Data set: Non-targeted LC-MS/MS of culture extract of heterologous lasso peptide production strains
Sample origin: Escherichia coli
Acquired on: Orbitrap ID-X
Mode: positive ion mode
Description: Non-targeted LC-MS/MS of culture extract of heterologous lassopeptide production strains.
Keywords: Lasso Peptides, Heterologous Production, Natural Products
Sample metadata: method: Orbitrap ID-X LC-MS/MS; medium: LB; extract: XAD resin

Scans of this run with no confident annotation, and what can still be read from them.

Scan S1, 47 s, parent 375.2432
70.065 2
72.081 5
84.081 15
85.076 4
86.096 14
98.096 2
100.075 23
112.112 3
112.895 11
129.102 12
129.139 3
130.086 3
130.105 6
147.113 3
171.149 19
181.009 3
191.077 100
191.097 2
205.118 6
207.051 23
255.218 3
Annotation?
C16H32N5O5+; most likely C16H31N5O5 as [M+H]+. No structure assigned. What was isolated is the M+1 isotope of that ion. Estimated probability 0.82.

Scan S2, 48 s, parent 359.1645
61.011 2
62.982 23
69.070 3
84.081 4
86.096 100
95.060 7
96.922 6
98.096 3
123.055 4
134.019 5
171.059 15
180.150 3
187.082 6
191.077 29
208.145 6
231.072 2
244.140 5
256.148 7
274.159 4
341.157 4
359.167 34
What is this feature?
Low-mass fragments fit 95.060 C5H7N2+, 86.096 C5H12N+. Often a marker: 86.096 (leucine or isoleucine immonium); isomers are possible. Formula: undetermined. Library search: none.

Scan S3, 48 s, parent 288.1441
72.081 2
100.075 100 C5H10NO+
101.079 48
171.149 24 C9H19N2O+
172.153 37
What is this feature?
Tentative composition C12H19N5NaO2+. Likely class: Carboxylic acids and derivatives. Another ion of the same compound would help confirm this. Estimated probability 0.85.

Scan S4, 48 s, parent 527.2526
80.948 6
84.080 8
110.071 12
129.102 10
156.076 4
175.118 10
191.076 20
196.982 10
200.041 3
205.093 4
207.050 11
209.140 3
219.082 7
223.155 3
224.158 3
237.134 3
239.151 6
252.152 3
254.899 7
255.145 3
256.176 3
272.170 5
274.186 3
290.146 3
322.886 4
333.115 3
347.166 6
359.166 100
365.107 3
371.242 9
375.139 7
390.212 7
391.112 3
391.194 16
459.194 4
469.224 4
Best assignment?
Low-mass fragments fit 110.071 C5H8N3+, 84.080 C5H10N+. Formula: undetermined. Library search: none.

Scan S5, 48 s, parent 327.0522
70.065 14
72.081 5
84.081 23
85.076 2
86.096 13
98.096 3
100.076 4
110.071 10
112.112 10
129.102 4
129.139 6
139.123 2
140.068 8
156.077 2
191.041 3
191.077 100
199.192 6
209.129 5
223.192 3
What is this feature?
Low-mass fragments fit 112.112 C7H14N+, 110.071 C5H8N3+, 86.096 C5H12N+, 84.081 C5H10N+, 72.081 C4H10N+, 70.065 C4H8N+. Often a marker: 84.081 (lysine or pipecolate immonium); isomers are possible. Formula: undetermined. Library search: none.

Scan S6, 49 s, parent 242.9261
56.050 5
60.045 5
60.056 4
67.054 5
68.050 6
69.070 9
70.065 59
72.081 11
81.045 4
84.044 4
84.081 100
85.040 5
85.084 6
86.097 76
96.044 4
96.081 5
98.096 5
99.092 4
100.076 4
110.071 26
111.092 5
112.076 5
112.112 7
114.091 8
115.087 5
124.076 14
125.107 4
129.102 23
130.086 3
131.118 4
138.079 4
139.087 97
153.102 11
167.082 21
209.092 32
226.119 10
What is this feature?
Reads as inorganic or metal-containing ion. A better scan would help confirm this. Estimated probability 0.78.

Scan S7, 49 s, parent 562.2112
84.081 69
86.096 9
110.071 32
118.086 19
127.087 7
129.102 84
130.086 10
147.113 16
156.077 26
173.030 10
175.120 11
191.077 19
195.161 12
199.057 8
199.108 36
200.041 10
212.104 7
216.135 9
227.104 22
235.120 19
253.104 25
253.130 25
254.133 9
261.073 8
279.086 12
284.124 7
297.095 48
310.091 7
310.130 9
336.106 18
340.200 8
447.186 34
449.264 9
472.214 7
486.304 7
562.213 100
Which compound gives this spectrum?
Low-mass fragments fit 156.077 C6H10N3O2+, 147.113 C6H15N2O2+, 130.086 C6H12NO2+, 129.102 C6H13N2O+, 127.087 C6H11N2O+, 118.086 C5H12NO2+, 110.071 C5H8N3+, 86.096 C5H12N+, 84.081 C5H10N+. Often a marker: 110.071 (histidine immonium), 84.081 (lysine or pipecolate immonium); isomers are possible. Formula: undetermined. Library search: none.

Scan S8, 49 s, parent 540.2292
84.081 6 C5H10N+
110.071 10 C5H8N3+
129.102 8 C6H13N2O+
132.053 10 C5H7N3Na+
151.048 3
152.032 3
169.059 7
175.120 5 C6H15N4O2+
178.059 3
226.156 2
244.167 4
260.113 8
271.082 12
275.113 4
277.143 2
288.108 18 C13H14N5O3+
289.092 3
306.119 84
312.180 3
403.173 100
411.226 3
412.228 7
540.231 33 precursor
Best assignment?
Tentative composition C22H31N9NaO6+. Estimated probability 0.81.

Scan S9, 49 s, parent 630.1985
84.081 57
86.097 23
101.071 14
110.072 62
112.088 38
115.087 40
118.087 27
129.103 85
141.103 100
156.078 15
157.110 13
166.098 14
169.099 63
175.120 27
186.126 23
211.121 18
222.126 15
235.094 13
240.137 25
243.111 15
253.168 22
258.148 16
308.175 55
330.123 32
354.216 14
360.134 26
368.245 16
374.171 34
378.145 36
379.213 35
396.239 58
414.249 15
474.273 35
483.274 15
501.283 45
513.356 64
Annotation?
Low-mass fragments fit 101.071 C4H9N2O+, 86.097 C5H12N+, 84.081 C5H10N+. Often a marker: 86.097 (leucine or isoleucine immonium), 84.081 (lysine or pipecolate immonium); isomers are possible. Formula: undetermined. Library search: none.

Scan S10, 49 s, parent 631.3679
84.081 11 C5H10N+
86.096 2
110.071 28 C5H8N3+
129.102 47 C6H13N2O+
147.113 2
156.077 60 C6H10N3O2+
183.149 17 C10H19N2O+
211.144 7 C11H19N2O2+
217.109 4
231.124 7 C12H15N4O+
235.119 43 C11H15N4O2+
242.187 5 C12H24N3O2+
266.162 4 C12H20N5O2+
284.173 12
302.198 9 C16H24N5O+
312.183 5 C17H22N5O+
330.193 100 C17H24N5O2+
339.240 7 C17H31N4O3+
347.219 3
348.204 10 C17H26N5O3+
397.257 12
458.289 17
476.299 11
494.310 12
613.359 23
631.370 26 precursor
What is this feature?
C29H47N10O6+; most likely C29H46N10O6 as [M+H]+. No structure assigned. Likely class: Polypeptides. Estimated probability 0.87.
Possible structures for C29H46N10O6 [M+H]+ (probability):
  7% CC(C)CC(NC(=O)C1CCCN1C(=O)C(N)Cc1cnc[nH]1)C(=O)NC(CCCCN)C(=O)NC(Cc1cnc[nH]1)C(=O)O (in silico)
  3% CCC(C)C(NC(=O)C1CCCN1C(=O)C(N)Cc1cnc[nH]1)C(=O)NC(CCCCN)C(=O)NC(Cc1cnc[nH]1)C(=O)O (in silico)
  90% none of these

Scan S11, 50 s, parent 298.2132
60.055 3
69.070 2
70.065 100 C4H8N+
72.081 10 C4H10N+
84.044 3
84.081 32 C5H10N+
85.084 2
86.096 34 C5H12N+
110.071 15 C5H8N3+
112.087 4 C5H10N3+
115.086 4
116.070 3
120.080 4 C8H10N+
123.091 2
129.102 10 C6H13N2O+
130.086 3
136.076 2
140.082 3
156.076 2
175.119 4
183.124 2
213.124 28 C10H17N2O3+ (C5H11N lost)
254.161 2
298.213 15 precursor
What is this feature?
Tentative composition C15H28N3O3+. Estimated probability 0.54.

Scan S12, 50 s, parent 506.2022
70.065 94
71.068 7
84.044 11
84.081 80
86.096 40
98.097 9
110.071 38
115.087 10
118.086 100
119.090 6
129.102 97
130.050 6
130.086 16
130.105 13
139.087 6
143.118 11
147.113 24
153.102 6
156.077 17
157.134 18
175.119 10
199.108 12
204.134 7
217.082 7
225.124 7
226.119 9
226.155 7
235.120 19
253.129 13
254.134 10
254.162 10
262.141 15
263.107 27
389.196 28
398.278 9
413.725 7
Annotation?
Low-mass fragments fit 157.134 C8H17N2O+, 147.113 C6H15N2O2+, 143.118 C7H15N2O+, 139.087 C7H11N2O+, 130.086 C6H12NO2+, 130.050 C5H8NO3+, 129.102 C6H13N2O+, 118.086 C5H12NO2+, 115.087 C5H11N2O+, 110.071 C5H8N3+, 98.097 C6H12N+, 86.096 C5H12N+, 84.081 C5H10N+, 84.044 C4H6NO+, 70.065 C4H8N+. Often a marker: 110.071 (histidine immonium), 86.096 (leucine or isoleucine immonium), 84.081 (lysine or pipecolate immonium); isomers are possible. Formula: undetermined. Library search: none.

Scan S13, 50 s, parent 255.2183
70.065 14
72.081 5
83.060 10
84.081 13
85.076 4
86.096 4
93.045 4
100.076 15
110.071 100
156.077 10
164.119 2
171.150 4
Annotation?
Low-mass fragments fit 110.071 C5H8N3+, 100.076 C5H10NO+, 84.081 C5H10N+, 83.060 C4H7N2+, 70.065 C4H8N+. Often a marker: 110.071 (histidine immonium); isomers are possible. Tentative formulas, best first: C13H27N4O+ (81% of fragment height). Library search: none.

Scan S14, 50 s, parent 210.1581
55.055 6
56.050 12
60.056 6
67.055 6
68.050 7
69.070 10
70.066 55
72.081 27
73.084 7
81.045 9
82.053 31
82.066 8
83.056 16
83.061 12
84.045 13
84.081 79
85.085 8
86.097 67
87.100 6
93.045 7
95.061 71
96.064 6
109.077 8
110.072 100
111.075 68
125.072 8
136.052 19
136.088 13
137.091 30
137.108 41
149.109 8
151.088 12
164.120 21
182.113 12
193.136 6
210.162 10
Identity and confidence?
Low-mass fragments fit 86.097 C5H12N+, 84.081 C5H10N+, 72.081 C4H10N+, 70.066 C4H8N+, 69.070 C5H9+, 56.050 C3H6N+, 55.055 C4H7+. Often a marker: 86.097 (leucine or isoleucine immonium), 84.081 (lysine or pipecolate immonium), 70.066 (proline immonium); isomers are possible. Formula: undetermined. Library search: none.

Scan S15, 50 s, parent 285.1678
56.049 6 C3H6N+
58.065 4
60.056 7
70.065 100 C4H8N+
72.081 39 C4H10N+
83.060 5 C4H7N2+
84.044 36 C4H6NO+
84.081 59 C5H10N+
86.096 19 C5H12N+
95.060 5 C5H7N2+
98.060 7 C5H8NO+
98.096 4 C6H12N+
100.076 36 C5H10NO+
110.071 61 C5H8N3+
111.075 7
112.087 8 C5H10N3+
112.112 8 C7H14N+
115.087 21 C5H11N2O+
129.102 21 C6H13N2O+
130.086 4 C6H12NO2+
136.076 4
138.092 4
139.050 7 C6H7N2O2+
140.071 13 C7H10NO2+
156.077 11 C6H10N3O2+
157.109 5 C6H13N4O+
171.150 12 C9H19N2O+
181.098 51 C9H13N2O2+
197.129 12
208.109 11 C10H14N3O2+ (CH7N3O lost)
209.093 51
221.104 5 C10H13N4O2+ (CH8N2O lost)
226.120 8
251.115 7
268.141 4
285.169 11 precursor
What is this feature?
Tentative composition C11H21N6O3+. Another ion of the same compound would help confirm this. Estimated probability 0.56.

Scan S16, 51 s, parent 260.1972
69.070 2
70.065 9 C4H8N+
83.060 2
84.081 100 C5H10N+
86.096 65 C5H12N+
101.107 3
110.071 21 C5H8N3+
111.075 2
129.102 47 C6H13N2O+
130.086 72 C6H12NO2+
147.113 45 C6H15N2O2+
260.198 4 precursor
What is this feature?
C12H26N3O3+; most likely C12H25N3O3 as [M+H]+. No structure assigned. Likely class: Carboxylic acids and derivatives. Estimated probability 0.98.
Possible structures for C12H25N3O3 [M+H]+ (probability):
  20% isoleucyl-lysine, CCC(C)C(N)C(=O)NC(CCCCN)C(=O)O
  12% leucyllysine, CC(C)CC(N)C(=O)NC(CCCCN)C(=O)O
  68% none of these
